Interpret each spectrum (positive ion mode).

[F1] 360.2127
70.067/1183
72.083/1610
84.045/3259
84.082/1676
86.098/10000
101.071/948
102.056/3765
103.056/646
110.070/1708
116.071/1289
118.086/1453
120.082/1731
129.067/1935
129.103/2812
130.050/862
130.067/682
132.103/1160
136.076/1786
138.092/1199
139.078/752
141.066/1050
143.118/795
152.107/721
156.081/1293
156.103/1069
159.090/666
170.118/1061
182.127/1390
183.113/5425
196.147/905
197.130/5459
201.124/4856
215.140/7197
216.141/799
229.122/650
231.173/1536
Tentatively Glu-Val-Leu, CC(C)CC(NC(=O)C(NC(=O)C(N)CCC(=O)O)C(C)C)C(=O)O or a related isomer (C16H29N3O6, [M+H]+). RT = 213 s.
Structure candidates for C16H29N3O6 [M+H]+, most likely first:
  Glu-Val-Leu, CC(C)CC(NC(=O)C(NC(=O)C(N)CCC(=O)O)C(C)C)C(=O)O: 0.11
  Glu-Leu-Val, CC(C)CC(NC(=O)C(N)CCC(=O)O)C(=O)NC(C(=O)O)C(C)C: 0.09
  Glu-Val-Ile, CCC(C)C(NC(=O)C(NC(=O)C(N)CCC(=O)O)C(C)C)C(=O)O: 0.04
  Glu-Ile-Val, CCC(C)C(NC(=O)C(N)CCC(=O)O)C(=O)NC(C(=O)O)C(C)C: 0.04
  not listed: 0.72
Peak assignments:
  84.045 = C4H6NO+
  84.082 = C5H10N+
  86.098 = C5H12N+
  101.071 = C4H9N2O+
  102.056 = C4H8NO2+
  116.071 = C5H10NO2+
  118.086 = C5H12NO2+
  120.082 = C8H10N+
  129.067 = C5H9N2O2+
  129.103 = C6H13N2O+
  130.050 = C5H8NO3+
  132.103 = C6H14NO2+
  136.076 = C8H10NO+
  138.092 = C8H12NO+
  141.066 = C6H9N2O2+
  143.118 = C7H15N2O+
  152.107 = C9H14NO+
  156.081 = C11H10N+
  156.103 = C8H14NO2+
  170.118 = C9H16NO2+
  183.113 = C9H15N2O2+
  197.130 = C10H17N2O2+
  201.124 = C9H17N2O3+
  215.140 = C10H19N2O3+
  231.173 = C14H21N3+•

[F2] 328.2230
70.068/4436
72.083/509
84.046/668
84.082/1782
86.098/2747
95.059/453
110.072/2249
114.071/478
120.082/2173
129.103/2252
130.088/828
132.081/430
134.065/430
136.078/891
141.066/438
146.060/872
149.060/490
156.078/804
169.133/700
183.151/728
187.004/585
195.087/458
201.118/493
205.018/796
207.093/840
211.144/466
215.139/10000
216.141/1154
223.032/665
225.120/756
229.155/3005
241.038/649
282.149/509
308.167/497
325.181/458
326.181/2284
Likely formula C16H29N3O4 ([M+H]+, ion C16H30N3O4+). A better scan would help confirm this. RT = 215 s.
Structure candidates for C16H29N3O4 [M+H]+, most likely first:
  Pro-Val-Ile, CCC(C)C(NC(=O)C(NC(=O)C1CCCN1)C(C)C)C(=O)O: 0.18
  not listed: 0.82
Peak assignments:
  86.098 = C5H12N+
  110.072 = C5H8N3+
  120.082 = C8H10N+
  129.103 = C6H13N2O+
  132.081 = C9H10N+
  141.066 = C6H9N2O2+
  146.060 = C9H8NO+
  149.060 = C9H9O2+
  156.078 = C6H10N3O2+
  211.144 = C11H19N2O2+
  215.139 = C10H19N2O3+
  229.155 = C11H21N2O3+ (loss of C5H9NO)

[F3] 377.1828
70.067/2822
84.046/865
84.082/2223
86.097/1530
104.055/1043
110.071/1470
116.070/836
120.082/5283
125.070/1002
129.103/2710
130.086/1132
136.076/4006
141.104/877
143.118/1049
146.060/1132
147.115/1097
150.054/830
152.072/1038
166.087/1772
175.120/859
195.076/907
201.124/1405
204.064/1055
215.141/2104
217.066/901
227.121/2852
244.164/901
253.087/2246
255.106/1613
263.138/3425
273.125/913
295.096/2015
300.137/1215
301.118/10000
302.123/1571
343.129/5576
Ion formula probably C18H25N4O5+. RT = 215 s

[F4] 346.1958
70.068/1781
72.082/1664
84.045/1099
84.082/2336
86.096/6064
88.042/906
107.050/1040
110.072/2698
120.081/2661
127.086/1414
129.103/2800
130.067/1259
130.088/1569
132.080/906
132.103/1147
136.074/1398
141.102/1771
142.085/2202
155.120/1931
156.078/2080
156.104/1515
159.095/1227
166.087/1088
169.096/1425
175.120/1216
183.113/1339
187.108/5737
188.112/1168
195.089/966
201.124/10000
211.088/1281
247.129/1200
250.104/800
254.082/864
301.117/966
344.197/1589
Ion formula probably C15H28N3O6+. A better scan would help confirm this. RT = 216 s.
Peak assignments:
  84.045 = C4H6NO+
  86.096 = C5H12N+
  107.050 = C7H7O+
  110.072 = C5H8N3+
  120.081 = C8H10N+
  129.103 = C6H13N2O+
  141.102 = C7H13N2O+
  156.078 = C6H10N3O2+
  166.087 = C9H12NO2+
  183.113 = C9H15N2O2+
  187.108 = C8H15N2O3+
  201.124 = C9H17N2O3+
  247.129 = C10H19N2O5+ (loss of C5H9NO)
  250.104 = C8H16N3O6+ (loss of C7H12)

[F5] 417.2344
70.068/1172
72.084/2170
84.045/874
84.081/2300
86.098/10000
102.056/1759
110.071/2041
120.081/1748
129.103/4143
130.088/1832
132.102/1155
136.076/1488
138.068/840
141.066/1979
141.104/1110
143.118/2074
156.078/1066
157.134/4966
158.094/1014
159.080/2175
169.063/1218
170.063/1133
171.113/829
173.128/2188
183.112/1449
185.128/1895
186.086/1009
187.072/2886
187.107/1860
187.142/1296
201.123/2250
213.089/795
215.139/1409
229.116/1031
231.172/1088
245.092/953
Low-mass fragments fit 171.113 C8H15N2O2+, 157.134 C8H17N2O+, 143.118 C7H15N2O+, 141.066 C6H9N2O2+, 136.076 C8H10NO+, 129.103 C6H13N2O+, 120.081 C8H10N+, 84.081 C5H10N+, 84.045 C4H6NO+. Often a marker: 120.081 (phenylalanine immonium), 84.081 (lysine or pipecolate immonium); isomers are possible. RT = 217 s

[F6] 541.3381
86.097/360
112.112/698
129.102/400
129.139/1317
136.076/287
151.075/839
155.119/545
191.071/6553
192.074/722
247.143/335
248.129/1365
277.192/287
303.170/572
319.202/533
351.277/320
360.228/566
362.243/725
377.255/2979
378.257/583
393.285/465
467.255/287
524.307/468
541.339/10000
Likely formula C30H44N4O5 ([M+H]+, ion C30H45N4O5+). RT = 217 s.
Peak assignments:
  86.097 = C5H12N+
  112.112 = C7H14N+
  129.102 = C6H13N2O+
  129.139 = C7H17N2+
  136.076 = C8H10NO+
  151.075 = C9H11O2+
  155.119 = C8H15N2O+
  191.071 = C11H11O3+
  248.129 = C14H18NO3+
  277.192 = C16H25N2O2+
  303.170 = C17H23N2O3+
  319.202 = C18H27N2O3+
  351.277 = C19H35N4O2+
  360.228 = C20H30N3O3+
  377.255 = C20H33N4O3+
  467.255 = C27H35N2O5+ (loss of C3H10N2)
  541.339 = precursor

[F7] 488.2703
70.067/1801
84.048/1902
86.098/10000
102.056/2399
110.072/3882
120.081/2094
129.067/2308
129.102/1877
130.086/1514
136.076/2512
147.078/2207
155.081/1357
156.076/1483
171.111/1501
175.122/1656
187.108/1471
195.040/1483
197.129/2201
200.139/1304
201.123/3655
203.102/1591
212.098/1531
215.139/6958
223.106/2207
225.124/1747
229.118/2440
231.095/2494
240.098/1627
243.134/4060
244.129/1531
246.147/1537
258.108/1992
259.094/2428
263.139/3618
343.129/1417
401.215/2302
Ion formula probably C21H38N5O8+. RT = 217 s.
Peak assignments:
  86.098 = C5H12N+
  110.072 = C5H8N3+
  120.081 = C8H10N+
  129.067 = C5H9N2O2+
  129.102 = C6H13N2O+
  130.086 = C6H12NO2+
  136.076 = C8H10NO+
  147.078 = C5H11N2O3+
  156.076 = C6H10N3O2+
  187.108 = C8H15N2O3+
  195.040 = C8H7N2O4+
  197.129 = C10H17N2O2+
  200.139 = C9H18N3O2+
  215.139 = C10H19N2O3+
  225.124 = C11H17N2O3+
  229.118 = C10H17N2O4+
  231.095 = C4H15N4O7+
  240.098 = C10H14N3O4+
  243.134 = C11H19N2O4+
  244.129 = C10H18N3O4+
  259.094 = C10H15N2O6+
  401.215 = C18H31N3O7+•

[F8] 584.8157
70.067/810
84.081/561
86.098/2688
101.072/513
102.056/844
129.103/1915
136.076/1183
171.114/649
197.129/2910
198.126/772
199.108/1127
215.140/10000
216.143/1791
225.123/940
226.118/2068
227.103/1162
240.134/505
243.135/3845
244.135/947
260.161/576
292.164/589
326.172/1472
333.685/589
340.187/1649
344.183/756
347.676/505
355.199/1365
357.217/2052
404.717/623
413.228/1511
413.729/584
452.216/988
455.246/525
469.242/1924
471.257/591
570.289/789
Low-mass fragments fit 136.076 C8H10NO+, 129.103 C6H13N2O+, 84.081 C5H10N+. RT = 219 s

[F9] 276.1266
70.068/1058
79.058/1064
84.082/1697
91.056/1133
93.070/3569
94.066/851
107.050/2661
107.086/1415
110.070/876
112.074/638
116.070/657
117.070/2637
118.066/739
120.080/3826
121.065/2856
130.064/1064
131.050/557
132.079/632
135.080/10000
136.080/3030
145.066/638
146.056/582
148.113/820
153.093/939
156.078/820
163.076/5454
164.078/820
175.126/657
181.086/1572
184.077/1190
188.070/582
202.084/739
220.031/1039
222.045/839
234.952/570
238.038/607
Ion formula probably C12H22NO4S+. RT = 220 s.
Peak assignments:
  93.070 = C7H9+
  107.050 = C7H7O+
  107.086 = C8H11+
  117.070 = C9H9+
  121.065 = C8H9O+
  131.050 = C9H7O+
  135.080 = C9H11O+
  145.066 = C10H9O+
  163.076 = C10H11O2+
  181.086 = C10H13O3+ (loss of C2H9NOS)

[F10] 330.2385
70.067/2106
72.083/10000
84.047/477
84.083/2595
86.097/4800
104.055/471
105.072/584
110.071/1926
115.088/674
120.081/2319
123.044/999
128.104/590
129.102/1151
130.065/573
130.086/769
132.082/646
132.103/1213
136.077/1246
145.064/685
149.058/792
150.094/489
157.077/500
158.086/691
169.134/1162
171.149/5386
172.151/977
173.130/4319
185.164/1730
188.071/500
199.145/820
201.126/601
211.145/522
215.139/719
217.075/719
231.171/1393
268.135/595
Likely formula C16H31N3O4 ([M+H]+, ion C16H32N3O4+). RT = 225 s.
Structure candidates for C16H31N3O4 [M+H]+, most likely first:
  Val-Val-Ile, CCC(C)C(NC(=O)C(NC(=O)C(N)C(C)C)C(C)C)C(=O)O: 0.30
  Val-Val-Leu, CC(C)CC(NC(=O)C(NC(=O)C(N)C(C)C)C(C)C)C(=O)O: 0.09
  not listed: 0.61
Peak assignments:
  86.097 = C5H12N+
  110.071 = C5H8N3+
  120.081 = C8H10N+
  123.044 = C7H7O2+
  129.102 = C6H13N2O+
  130.065 = C9H8N+
  132.082 = C9H10N+
  132.103 = C6H14NO2+
  157.077 = C10H9N2+
  169.134 = C9H17N2O+
  171.149 = C9H19N2O+
  173.130 = C8H17N2O2+
  185.164 = C10H21N2O+
  199.145 = C10H19N2O2+
  211.145 = C11H19N2O2+
  231.171 = C11H23N2O3+ (loss of C5H9NO)

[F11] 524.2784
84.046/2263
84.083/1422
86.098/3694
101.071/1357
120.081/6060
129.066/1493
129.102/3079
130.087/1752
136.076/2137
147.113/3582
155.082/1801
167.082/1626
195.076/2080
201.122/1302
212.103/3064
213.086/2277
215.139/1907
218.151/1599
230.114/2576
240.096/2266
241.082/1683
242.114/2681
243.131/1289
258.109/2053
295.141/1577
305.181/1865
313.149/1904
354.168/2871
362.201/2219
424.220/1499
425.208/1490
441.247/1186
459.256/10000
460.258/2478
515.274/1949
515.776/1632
Low-mass fragments fit 155.082 C7H11N2O2+, 147.113 C6H15N2O2+, 136.076 C8H10NO+, 130.087 C6H12NO2+, 129.102 C6H13N2O+, 129.066 C5H9N2O2+, 120.081 C8H10N+, 101.071 C4H9N2O+. Often a marker: 136.076 (tyrosine immonium), 120.081 (phenylalanine immonium); isomers are possible. RT = 227 s

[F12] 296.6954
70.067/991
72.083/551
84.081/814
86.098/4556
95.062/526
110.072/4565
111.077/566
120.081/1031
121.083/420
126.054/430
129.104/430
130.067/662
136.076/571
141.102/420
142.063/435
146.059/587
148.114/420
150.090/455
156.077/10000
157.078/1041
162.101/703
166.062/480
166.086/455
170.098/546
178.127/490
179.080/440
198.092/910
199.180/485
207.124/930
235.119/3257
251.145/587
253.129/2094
Low-mass fragments fit 84.081 C5H10N+. RT = 227 s

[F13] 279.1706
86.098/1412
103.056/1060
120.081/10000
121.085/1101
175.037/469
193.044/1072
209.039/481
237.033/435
Tentatively 2-[[(2S)-2-amino-3-phenylpropanoyl]amino]hexanoic acid, CCCCC(NC(=O)C(N)Cc1ccccc1)C(=O)O or a related isomer (C15H22N2O3, [M+H]+). A better scan would help confirm this. RT = 231 s.
Peak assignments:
  86.098 = C5H12N+
  120.081 = C8H10N+

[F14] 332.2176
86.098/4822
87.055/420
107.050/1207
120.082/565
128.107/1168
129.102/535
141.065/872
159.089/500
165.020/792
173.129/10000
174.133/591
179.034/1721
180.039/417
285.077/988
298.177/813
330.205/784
Likely formula C15H29N3O5 ([M+H]+, ion C15H30N3O5+). RT = 232 s.
Peak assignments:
  87.055 = C3H7N2O+
  107.050 = C7H7O+
  120.082 = C8H10N+
  128.107 = C7H14NO+
  129.102 = C6H13N2O+
  141.065 = C6H9N2O2+
  173.129 = C8H17N2O2+
  179.034 = C9H7O4+
  298.177 = C14H24N3O4+ (loss of CH6O)

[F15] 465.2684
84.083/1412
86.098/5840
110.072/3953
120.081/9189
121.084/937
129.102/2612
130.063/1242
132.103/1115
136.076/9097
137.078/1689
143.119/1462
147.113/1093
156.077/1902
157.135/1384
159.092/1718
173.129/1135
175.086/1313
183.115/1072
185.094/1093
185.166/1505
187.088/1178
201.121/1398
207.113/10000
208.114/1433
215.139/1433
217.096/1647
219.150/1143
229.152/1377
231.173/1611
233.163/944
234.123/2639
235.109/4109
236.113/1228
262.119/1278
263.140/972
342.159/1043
Low-mass fragments fit 173.129 C8H17N2O2+, 159.092 C10H11N2+, 156.077 C6H10N3O2+, 147.113 C6H15N2O2+, 136.076 C8H10NO+, 129.102 C6H13N2O+, 120.081 C8H10N+, 110.072 C5H8N3+. Often a marker: 159.092 (tryptophan immonium), 136.076 (tyrosine immonium), 120.081 (phenylalanine immonium); isomers are possible. RT = 237 s

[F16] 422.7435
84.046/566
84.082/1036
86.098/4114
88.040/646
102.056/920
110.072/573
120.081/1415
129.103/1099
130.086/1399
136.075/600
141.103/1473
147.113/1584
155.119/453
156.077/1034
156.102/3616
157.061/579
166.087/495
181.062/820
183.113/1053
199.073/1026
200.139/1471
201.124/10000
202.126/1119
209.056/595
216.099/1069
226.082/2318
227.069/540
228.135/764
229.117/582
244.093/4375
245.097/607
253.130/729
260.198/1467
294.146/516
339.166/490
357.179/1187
Low-mass fragments fit 157.061 C6H9N2O3+, 156.102 C8H14NO2+, 156.077 C6H10N3O2+, 147.113 C6H15N2O2+, 141.103 C7H13N2O+, 129.103 C6H13N2O+, 120.081 C8H10N+, 110.072 C5H8N3+, 102.056 C4H8NO2+, 88.040 C3H6NO2+, 84.082 C5H10N+. RT = 239 s

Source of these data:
Source: Mus musculus
Instrument: maXis
Preparation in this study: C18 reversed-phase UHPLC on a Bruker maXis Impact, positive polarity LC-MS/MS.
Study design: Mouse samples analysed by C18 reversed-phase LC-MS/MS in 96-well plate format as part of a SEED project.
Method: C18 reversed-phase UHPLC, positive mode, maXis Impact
Title: SEED - select analysis files
Accession: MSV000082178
